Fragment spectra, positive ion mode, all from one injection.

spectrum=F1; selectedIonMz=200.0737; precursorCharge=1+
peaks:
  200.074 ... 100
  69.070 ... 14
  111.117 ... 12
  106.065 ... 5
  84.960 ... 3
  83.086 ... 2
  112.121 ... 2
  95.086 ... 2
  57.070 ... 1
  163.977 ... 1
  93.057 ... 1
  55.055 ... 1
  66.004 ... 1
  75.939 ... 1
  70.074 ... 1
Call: Small ions: 106.065 C7H8N+, 95.086 C7H11+, 83.086 C6H11+, 69.070 C5H9+, 57.070 C4H9+, 55.055 C4H7+. Eluted at 1426 s.

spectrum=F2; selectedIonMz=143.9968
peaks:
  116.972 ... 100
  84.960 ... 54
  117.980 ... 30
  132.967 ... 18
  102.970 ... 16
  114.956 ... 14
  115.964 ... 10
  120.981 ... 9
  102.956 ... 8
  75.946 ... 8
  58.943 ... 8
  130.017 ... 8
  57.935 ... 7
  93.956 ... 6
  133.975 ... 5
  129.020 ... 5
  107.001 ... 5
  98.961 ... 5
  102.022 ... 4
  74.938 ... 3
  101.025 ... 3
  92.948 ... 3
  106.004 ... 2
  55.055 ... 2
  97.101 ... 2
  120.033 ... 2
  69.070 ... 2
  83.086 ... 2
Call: Reads as inorganic or metal-containing ion. Estimated probability 0.80. Eluted at 1427 s.

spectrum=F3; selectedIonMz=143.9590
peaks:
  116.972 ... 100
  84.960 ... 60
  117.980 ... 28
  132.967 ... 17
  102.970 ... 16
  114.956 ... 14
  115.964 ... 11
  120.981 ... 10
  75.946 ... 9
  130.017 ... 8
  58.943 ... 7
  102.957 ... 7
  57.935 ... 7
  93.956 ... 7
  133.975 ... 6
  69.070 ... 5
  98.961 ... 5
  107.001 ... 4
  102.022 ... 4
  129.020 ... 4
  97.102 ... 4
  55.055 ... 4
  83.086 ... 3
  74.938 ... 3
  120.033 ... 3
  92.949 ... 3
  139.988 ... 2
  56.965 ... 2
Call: Reads as inorganic or metal-containing ion. Estimated probability 0.80. Eluted at 1427 s.

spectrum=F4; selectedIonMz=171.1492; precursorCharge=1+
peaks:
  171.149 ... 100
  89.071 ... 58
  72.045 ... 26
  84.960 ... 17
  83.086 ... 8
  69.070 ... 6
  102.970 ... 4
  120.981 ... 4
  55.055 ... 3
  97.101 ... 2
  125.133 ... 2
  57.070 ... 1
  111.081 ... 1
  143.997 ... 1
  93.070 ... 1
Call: [M+H]+ of C9H18N2O; best candidate, uncertain: 3-Cyclohexyl-1,1-dimethylurea, CN(C)C(=O)NC1CCCCC1. Estimated probability 0.62. Eluted at 1428 s.
Assigned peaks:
- m/z 171.149 C9H19N2O+ precursor
- m/z 89.071 C3H9N2O+ loss of C6H10
- m/z 83.086 C6H11+ loss of C3H8N2O
- m/z 72.045 C3H6NO+ loss of C6H13N
- m/z 69.070 C5H9+
- m/z 55.055 C4H7+
Candidates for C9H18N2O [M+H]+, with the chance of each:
- 3-Cyclohexyl-1,1-dimethylurea, CN(C)C(=O)NC1CCCCC1 (62%)
- not listed (38%)

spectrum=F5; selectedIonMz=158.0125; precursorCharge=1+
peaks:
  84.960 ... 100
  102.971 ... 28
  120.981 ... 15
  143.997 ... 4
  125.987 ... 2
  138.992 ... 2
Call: Probably not a sample metabolite as such: calcium adduct ion, CaC4H8NO3+. Estimated probability 0.67. Eluted at 1428 s.

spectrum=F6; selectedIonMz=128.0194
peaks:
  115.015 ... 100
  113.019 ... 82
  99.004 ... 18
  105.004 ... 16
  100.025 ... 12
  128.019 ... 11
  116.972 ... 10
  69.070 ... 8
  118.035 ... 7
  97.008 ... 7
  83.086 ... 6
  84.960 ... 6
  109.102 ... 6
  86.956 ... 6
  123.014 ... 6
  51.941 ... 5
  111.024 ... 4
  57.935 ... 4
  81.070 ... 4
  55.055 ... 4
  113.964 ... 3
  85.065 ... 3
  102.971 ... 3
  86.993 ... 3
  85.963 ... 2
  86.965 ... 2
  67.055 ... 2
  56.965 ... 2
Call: Neutral losses: CO to 100.025. Eluted at 1428 s.

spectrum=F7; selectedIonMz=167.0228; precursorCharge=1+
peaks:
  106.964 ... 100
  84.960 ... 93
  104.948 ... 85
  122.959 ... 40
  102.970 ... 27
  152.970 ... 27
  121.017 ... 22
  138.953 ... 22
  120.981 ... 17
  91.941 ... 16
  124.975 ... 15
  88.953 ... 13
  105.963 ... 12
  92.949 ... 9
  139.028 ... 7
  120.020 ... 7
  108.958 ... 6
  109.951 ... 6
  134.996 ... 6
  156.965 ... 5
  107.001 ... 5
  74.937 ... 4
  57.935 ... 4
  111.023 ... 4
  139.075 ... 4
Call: Reads as inorganic or metal-containing ion. Estimated probability 0.80. Eluted at 1428 s.

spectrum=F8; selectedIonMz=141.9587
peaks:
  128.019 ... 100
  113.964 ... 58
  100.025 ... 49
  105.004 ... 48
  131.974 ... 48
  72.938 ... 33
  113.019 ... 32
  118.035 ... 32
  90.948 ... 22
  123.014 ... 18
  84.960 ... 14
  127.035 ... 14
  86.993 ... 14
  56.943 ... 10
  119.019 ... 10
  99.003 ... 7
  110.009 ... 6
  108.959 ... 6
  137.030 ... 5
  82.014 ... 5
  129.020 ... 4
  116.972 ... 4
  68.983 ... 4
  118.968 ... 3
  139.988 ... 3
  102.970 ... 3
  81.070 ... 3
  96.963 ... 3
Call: Probably not a sample metabolite as such: iron adduct ion, FeC3H4NO2+. Estimated probability 0.93. Eluted at 1428 s.

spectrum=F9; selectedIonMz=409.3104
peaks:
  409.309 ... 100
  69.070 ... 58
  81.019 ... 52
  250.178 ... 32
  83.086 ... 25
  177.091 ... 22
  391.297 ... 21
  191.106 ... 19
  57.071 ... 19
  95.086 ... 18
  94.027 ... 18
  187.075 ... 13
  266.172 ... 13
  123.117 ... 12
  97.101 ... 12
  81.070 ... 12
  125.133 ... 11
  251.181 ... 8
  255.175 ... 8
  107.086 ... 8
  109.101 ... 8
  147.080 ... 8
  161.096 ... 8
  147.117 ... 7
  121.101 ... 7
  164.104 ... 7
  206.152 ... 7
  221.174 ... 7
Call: Tentative composition C28H41O2+. Estimated probability 0.53. Eluted at 1428 s.
Assigned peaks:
- m/z 409.309 C28H41O2+ precursor
- m/z 255.175 C18H23O+
- m/z 191.106 C12H15O2+
- m/z 187.075 C12H11O2+
- m/z 177.091 C11H13O2+
- m/z 161.096 C11H13O+
- m/z 147.117 C11H15+
- m/z 147.080 C10H11O+
- m/z 125.133 C9H17+
- m/z 123.117 C9H15+
- m/z 121.101 C9H13+
- m/z 109.101 C8H13+
- m/z 107.086 C8H11+
- m/z 97.101 C7H13+
- m/z 95.086 C7H11+
- m/z 83.086 C6H11+
- m/z 81.070 C6H9+
- m/z 69.070 C5H9+
- m/z 57.071 C4H9+
Candidates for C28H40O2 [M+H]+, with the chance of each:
- ganodesterone, CC(C)C(C)C=CC(C)C1CCC2C3=CC(=O)C4=CC(=O)CCC4(C)C3CCC21C (28%)
- not listed (72%)

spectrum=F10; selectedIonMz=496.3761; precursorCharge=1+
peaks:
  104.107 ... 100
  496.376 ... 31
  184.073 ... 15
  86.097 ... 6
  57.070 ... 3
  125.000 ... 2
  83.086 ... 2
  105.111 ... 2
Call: Likely the lipid LPC O-17:0 (C25H54NO6P, [M+H]+). Estimated probability 0.80. Eluted at 1429 s.
Assigned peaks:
- m/z 496.376 C25H55NO6P+ precursor
- m/z 184.073 C5H15NO4P+
- m/z 104.107 C5H14NO+
- m/z 86.097 C5H12N+

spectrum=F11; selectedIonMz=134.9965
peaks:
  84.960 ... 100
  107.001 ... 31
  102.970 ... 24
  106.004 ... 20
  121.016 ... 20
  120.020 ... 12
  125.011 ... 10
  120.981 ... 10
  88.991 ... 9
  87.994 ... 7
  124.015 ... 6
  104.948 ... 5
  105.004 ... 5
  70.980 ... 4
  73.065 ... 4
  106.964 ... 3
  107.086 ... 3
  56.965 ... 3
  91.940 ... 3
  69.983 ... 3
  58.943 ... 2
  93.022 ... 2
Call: Reads as metal adduct ion. Estimated probability 0.83. Eluted at 1429 s.

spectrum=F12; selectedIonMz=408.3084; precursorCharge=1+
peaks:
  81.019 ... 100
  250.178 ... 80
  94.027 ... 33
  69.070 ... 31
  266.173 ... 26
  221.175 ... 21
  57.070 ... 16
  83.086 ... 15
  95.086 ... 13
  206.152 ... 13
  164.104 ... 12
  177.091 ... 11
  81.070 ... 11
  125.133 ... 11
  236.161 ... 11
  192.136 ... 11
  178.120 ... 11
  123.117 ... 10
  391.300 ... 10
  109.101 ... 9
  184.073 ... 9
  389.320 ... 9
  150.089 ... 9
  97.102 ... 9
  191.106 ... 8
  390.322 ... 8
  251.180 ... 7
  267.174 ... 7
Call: Small ions: 125.133 C9H17+, 123.117 C9H15+, 109.101 C8H13+, 97.102 C7H13+, 95.086 C7H11+, 83.086 C6H11+, 81.070 C6H9+, 69.070 C5H9+, 57.070 C4H9+. Eluted at 1429 s.

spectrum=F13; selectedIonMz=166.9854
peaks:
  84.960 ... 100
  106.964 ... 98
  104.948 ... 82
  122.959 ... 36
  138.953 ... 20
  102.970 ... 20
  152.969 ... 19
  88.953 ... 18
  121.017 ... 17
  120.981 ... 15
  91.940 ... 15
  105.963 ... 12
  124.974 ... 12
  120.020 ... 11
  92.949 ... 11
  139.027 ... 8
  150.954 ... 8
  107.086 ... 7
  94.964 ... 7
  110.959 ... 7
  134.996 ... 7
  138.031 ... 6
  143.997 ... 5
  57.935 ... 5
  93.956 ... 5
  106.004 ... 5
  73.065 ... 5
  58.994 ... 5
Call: Reads as inorganic or metal-containing ion. Estimated probability 0.80. Eluted at 1429 s.

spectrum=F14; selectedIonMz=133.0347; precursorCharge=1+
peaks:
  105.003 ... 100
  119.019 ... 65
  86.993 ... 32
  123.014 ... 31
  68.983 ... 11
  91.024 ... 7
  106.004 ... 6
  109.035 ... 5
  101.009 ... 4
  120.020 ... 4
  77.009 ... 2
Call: Probably not a sample metabolite as such: magnesium adduct ion, MgC3H9O4+. Estimated probability 0.97. Eluted at 1430 s.

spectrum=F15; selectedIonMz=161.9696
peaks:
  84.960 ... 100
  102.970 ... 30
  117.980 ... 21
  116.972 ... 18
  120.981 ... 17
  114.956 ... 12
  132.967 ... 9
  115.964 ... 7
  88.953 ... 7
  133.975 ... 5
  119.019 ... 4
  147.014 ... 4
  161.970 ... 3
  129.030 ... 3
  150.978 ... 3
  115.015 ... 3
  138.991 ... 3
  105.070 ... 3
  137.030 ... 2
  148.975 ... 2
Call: Reads as inorganic or metal-containing ion. Estimated probability 0.80. Eluted at 1430 s.

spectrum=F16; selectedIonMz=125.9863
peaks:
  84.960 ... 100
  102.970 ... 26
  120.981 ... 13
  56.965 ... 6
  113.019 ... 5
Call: Probably not a sample metabolite as such: calcium adduct ion, CaC3H4NO2+. Estimated probability 0.65. Eluted at 1431 s.

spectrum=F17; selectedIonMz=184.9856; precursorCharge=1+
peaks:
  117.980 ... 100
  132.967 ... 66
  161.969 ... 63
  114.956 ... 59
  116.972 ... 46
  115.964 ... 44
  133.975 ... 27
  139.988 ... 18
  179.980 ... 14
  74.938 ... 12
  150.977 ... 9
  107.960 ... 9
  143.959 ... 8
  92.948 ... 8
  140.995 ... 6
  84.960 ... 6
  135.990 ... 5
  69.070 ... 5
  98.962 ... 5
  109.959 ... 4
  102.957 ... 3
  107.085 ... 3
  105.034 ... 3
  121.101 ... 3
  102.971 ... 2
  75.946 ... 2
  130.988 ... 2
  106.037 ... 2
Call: Reads as inorganic or metal-containing ion. Estimated probability 0.80. Eluted at 1431 s.

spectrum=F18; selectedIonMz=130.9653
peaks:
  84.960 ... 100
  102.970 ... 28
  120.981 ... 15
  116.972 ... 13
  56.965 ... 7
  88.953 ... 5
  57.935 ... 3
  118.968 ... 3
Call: Reads as inorganic or metal-containing ion. Estimated probability 0.80. Eluted at 1432 s.

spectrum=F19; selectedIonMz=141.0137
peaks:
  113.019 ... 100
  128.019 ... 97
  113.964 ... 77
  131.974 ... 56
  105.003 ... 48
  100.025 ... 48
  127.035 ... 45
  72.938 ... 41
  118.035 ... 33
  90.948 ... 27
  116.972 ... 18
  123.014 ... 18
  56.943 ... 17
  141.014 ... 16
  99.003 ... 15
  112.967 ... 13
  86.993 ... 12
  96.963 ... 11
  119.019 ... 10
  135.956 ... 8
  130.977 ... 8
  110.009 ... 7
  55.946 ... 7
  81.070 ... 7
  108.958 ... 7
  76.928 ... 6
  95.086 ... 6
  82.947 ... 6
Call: Reads as inorganic or metal-containing ion. A better scan would help confirm this. Estimated probability 0.78. Eluted at 1432 s.

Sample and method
Organism or sample type: Pavona decussata
MS platform: ThermoTM Q-ExactiveTM mass spectrometer
Preparation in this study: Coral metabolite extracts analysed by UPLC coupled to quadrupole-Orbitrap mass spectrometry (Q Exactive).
Material: coral
Dataset: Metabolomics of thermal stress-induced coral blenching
